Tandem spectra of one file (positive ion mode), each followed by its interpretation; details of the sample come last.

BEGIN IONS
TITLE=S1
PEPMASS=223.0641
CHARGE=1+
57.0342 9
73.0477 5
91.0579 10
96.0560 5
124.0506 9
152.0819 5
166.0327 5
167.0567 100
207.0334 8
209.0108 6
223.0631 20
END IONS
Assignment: By mass alone: 124.0506 C5H6N3O+, 96.0560 C4H6N3+. Formula: undetermined. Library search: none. Retention time: 2.8 min.

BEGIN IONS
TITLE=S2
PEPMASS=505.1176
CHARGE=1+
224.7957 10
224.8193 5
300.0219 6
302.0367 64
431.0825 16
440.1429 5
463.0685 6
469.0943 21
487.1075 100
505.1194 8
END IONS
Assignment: Losses from the precursor: H2O to 487.1075. Formula: undetermined. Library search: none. Retention time: 3.4 min.

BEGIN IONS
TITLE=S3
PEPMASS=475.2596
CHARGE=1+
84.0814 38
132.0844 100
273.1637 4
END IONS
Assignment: By mass alone: 84.0814 C5H10N+. Commonly read as 84.0814 (lysine or pipecolate immonium), though other structures fit. Formula candidates: C21H39N4O6S+ 0.17. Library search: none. Retention time: 3.6 min.

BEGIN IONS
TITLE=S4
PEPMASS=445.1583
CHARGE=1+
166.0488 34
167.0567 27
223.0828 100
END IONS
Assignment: Tentative composition C18H21N8O6+. (p = 0.57). Retention time: 3.0 min.
Fragment ions: m/z 166.0488 C6H6N4O2+•; m/z 167.0567 C6H7N4O2+; m/z 223.0828 C9H11N4O3+

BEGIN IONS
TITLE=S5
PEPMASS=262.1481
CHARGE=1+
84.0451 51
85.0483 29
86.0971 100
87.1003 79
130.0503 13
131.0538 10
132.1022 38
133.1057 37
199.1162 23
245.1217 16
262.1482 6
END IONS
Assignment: C11H21N2O5+; most likely C11H20N2O5 as [M+H]+. No structure assigned. The selected precursor is its M+1 isotope peak. (p = 0.78). Retention time: 2.6 min.

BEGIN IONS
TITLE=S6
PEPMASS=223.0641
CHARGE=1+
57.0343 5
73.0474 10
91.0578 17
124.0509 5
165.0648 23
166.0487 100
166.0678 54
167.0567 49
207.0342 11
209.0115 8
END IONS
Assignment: Tentatively 6-propionylpteridine-2,4(1H,3H)-dione, CCC(=O)c1cnc2[nH]c(=O)[nH]c(=O)c2n1 (C9H8N4O3, [M+H]+). The selected precursor is its M+2 isotope peak. (p = 0.61). Retention time: 3.7 min.

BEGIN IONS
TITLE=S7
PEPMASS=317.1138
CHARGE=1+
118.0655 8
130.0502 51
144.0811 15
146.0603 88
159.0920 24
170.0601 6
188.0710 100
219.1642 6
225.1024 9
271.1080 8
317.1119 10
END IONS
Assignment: Tentatively O=C(O)CCC(NC(Cc1c[nH]c2ccccc12)C(=O)O)C(=O)O (C16H18N2O6, [M+H-H2O]+). Likely class: Carboxylic acids and derivatives. (p = 0.54). Retention time: 4.1 min.
Chance of each structure for C16H18N2O6 [M+H-H2O]+: O=C(O)CCC(NC(Cc1c[nH]c2ccccc12)C(=O)O)C(=O)O, p=0.54; O=C(CCC(O)C(=O)O)NC(Cc1c[nH]c2ccccc12)C(=O)O, p=0.09; other, p=0.37
Fragment ions: m/z 118.0655 C8H8N+ (loss of C8H9NO5); m/z 130.0502 C5H8NO3+ (loss of C11H9NO2); m/z 144.0811 C10H10N+ (loss of C6H7NO5); m/z 146.0603 C9H8NO+ (loss of C7H9NO4); m/z 159.0920 C10H11N2+ (loss of C6H6O5); m/z 170.0601 C11H8NO+ (loss of C5H9NO4); m/z 188.0710 C11H10NO2+ (loss of C5H7NO3); m/z 225.1024 C14H13N2O+ (loss of C2H4O4); m/z 271.1080 C15H15N2O3+ (loss of CH2O2); m/z 317.1119 precursor

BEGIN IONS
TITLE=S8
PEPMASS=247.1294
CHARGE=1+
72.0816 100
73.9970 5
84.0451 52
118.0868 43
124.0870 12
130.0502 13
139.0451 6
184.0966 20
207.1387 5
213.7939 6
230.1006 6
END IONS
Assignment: Tentatively gamma-glutamylvaline, CC(C)C(NC(=O)CCC(N)C(=O)O)C(=O)O (C10H18N2O5, [M+H]+). (p = 0.70). Retention time: 2.6 min.
Chance of each structure for C10H18N2O5 [M+H]+: gamma-glutamylvaline, CC(C)C(NC(=O)CCC(N)C(=O)O)C(=O)O, p=0.70; 2-amino-5-[[(1S)-1-carboxybutyl]amino]-5-oxopentanoic acid, CCCC(NC(=O)CCC(N)C(=O)O)C(=O)O, p=0.04; other, p=0.26
Fragment ions: m/z 72.0816 C4H10N+ (loss of C6H9NO5); m/z 84.0451 C4H6NO+ (loss of C6H13NO4); m/z 118.0868 C5H12NO2+ (loss of C5H7NO3); m/z 130.0502 C5H8NO3+ (loss of C5H11NO2); m/z 184.0966 C9H14NO3+ (loss of CH5NO2)

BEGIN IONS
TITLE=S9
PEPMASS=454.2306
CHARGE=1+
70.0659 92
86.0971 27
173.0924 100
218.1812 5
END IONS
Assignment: Tentative composition C20H32N5O7+. (p = 0.56). Retention time: 4.3 min.
Fragment ions: m/z 70.0659 C4H8N+; m/z 86.0971 C5H12N+; m/z 173.0924 C7H13N2O3+

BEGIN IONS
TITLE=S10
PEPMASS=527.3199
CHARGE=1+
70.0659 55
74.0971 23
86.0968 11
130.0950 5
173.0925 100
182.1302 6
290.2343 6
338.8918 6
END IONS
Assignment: By mass alone: 173.0925 C7H13N2O3+, 86.0968 C5H12N+, 74.0971 C4H12N+. Formula: undetermined. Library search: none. Retention time: 4.3 min.

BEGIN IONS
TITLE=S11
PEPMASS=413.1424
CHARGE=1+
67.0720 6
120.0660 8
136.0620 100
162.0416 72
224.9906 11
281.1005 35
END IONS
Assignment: Likely N6-Threonylcarbamoyladenosine, CC(O)C(NC(=O)Nc1ncnc2c1ncn2C1OC(CO)C(O)C1O)C(=O)O (C15H20N6O8, [M+H]+). (p = 0.76). Retention time: 3.6 min.
Chance of each structure for C15H20N6O8 [M+H]+: N6-Threonylcarbamoyladenosine, CC(O)C(NC(=O)Nc1ncnc2c1ncn2C1OC(CO)C(O)C1O)C(=O)O, p=0.76; other, p=0.24
Fragment ions: m/z 120.0660 C4H10NO3+ (piece *NC(C(=O)O)C(C)O); m/z 136.0620 C5H6N5+ protonated adenine; m/z 162.0416 C6H4N5O+; m/z 281.1005 C10H13N6O4+ (piece *n1cnc2c(NC(=O)NC(C(=O)O)C(C)O)ncnc21)

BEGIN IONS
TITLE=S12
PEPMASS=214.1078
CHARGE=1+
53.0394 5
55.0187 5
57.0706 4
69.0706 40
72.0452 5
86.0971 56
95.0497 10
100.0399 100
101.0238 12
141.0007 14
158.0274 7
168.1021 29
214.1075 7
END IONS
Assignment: [M+H-H2O]+ of C10H17NO5; probably 2-(3-carboxypropanoylamino)-3-methylpentanoic acid, CCC(C)C(NC(=O)CCC(=O)O)C(=O)O or a near isomer. (p = 0.85). Retention time: 4.4 min.
Chance of each structure for C10H17NO5 [M+H-H2O]+: 2-(3-carboxypropanoylamino)-3-methylpentanoic acid, CCC(C)C(NC(=O)CCC(=O)O)C(=O)O, p=0.85; N-succinyl-leucine, CC(C)CC(NC(=O)CCC(=O)O)C(=O)O, p=0.06; other, p=0.09
Fragment ions: m/z 53.0394 C4H5+ (loss of C6H11NO4); m/z 55.0187 C3H3O+ (loss of C7H13NO3); m/z 57.0706 C4H9+ (loss of C6H7NO4); m/z 69.0706 C5H9+ (loss of C5H7NO4); m/z 72.0452 C3H6NO+ (loss of C7H10O3); m/z 86.0971 C5H12N+ (loss of C5H4O4); m/z 95.0497 C6H7O+ (loss of C4H9NO3); m/z 100.0399 C4H6NO2+ (loss of C6H10O2); m/z 101.0238 C4H5O3+ (loss of C6H11NO); m/z 168.1021 C9H14NO2+ (loss of CH2O2); m/z 214.1075 precursor

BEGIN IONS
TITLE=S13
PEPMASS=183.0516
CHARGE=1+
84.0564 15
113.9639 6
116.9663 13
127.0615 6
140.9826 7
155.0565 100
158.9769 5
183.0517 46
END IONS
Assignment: Tentative composition C6H7N4O3+. This spectrum alone may not be enough to confirm it. (p = 0.82). Retention time: 2.9 min.
Chance of each structure for C6H6N4O3 [M+H]+: 7-hydroxy-4a,5-dihydro-1H-pteridine-2,4-dione, O=C1NC(=O)C2NC=C(O)N=C2N1, p=0.05; 1,4a,5,7-tetrahydropyrimido[5,4-d]pyrimidine-2,4,6-trione, O=C1NC(=O)C2NC(=O)NC=C2N1, p=0.04; 1,5,7,8-tetrahydropteridine-2,4,6-trione, O=C1CNc2[nH]c(=O)[nH]c(=O)c2N1, p=0.04; 7-hydroxy-1,5,7,8-tetrahydropteridine-2,6-dione, O=C1Nc2cnc(=O)[nH]c2NC1O, p=0.03; 7-hydroxy-3,5,7,8-tetrahydropteridine-4,6-dione, O=C1Nc2c(nc[nH]c2=O)NC1O, p=0.03; other, p=0.81
Fragment ions: m/z 84.0564 C3H6N3+ (loss of C3HNO3); m/z 127.0615 C4H7N4O+ (loss of C2O2); m/z 155.0565 C5H7N4O2+ (loss of CO); m/z 183.0517 precursor

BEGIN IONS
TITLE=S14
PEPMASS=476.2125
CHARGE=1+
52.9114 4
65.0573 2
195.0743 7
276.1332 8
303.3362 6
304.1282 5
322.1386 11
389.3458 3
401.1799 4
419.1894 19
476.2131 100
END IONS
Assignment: C20H31N5NaO7+; most likely C20H31N5O7 as [M+Na]+. No structure assigned. Likely class: Polypeptides. (p = 0.89). Retention time: 4.3 min.
Fragment ions: m/z 195.0743 C7H12N2NaO3+; m/z 276.1332 C12H19N3NaO3+; m/z 304.1282 C13H19N3NaO4+ (loss of C7H12N2O3); m/z 322.1386 C13H21N3NaO5+ (loss of C7H10N2O2); m/z 401.1799 C18H26N4NaO5+ (loss of C2H5NO2); m/z 476.2131 precursor

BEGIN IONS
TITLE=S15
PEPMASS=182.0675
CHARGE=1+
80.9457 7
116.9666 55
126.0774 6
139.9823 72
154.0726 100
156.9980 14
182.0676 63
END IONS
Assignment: Tentative composition C6H8N5O2+. Retention time: 3.4 min.

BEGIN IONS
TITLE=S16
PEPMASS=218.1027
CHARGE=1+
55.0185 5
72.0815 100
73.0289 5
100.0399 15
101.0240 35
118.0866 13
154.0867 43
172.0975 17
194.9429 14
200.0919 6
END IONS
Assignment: Likely 2-(3-carboxypropanoylamino)-3-methylbutanoic acid, CC(C)C(NC(=O)CCC(=O)O)C(=O)O (C9H15NO5, [M+H]+). Likely class: Carboxylic acids and derivatives. (p = 0.73). Retention time: 3.1 min.
Chance of each structure for C9H15NO5 [M+H]+: 2-(3-carboxypropanoylamino)-3-methylbutanoic acid, CC(C)C(NC(=O)CCC(=O)O)C(=O)O, p=0.73; other, p=0.27
Fragment ions: m/z 55.0185 C3H3O+ (loss of C6H13NO4); m/z 72.0815 C4H10N+ valine immonium; m/z 73.0289 C3H5O2+ (loss of C6H11NO3); m/z 100.0399 C4H6NO2+ (loss of C5H10O3); m/z 101.0240 C4H5O3+ (piece *C(=O)CCC(=O)O); m/z 118.0866 C5H12NO2+ (piece *NC(C(=O)O)C(C)C); m/z 154.0867 C8H12NO2+ (loss of CH2O2 + H2O); m/z 172.0975 C8H14NO3+ (loss of CH2O2); m/z 200.0919 C9H14NO4+ (loss of H2O)

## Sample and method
Organism or sample type: Synechococcus elongatus
Mass spectrometer: Q Exactive HF
Treatment: CutA protein flow injection
Genotype: cutA knockout
Extract: 20% methanol
Data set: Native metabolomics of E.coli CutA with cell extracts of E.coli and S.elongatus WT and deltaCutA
Tags: CutA, native metabolomics
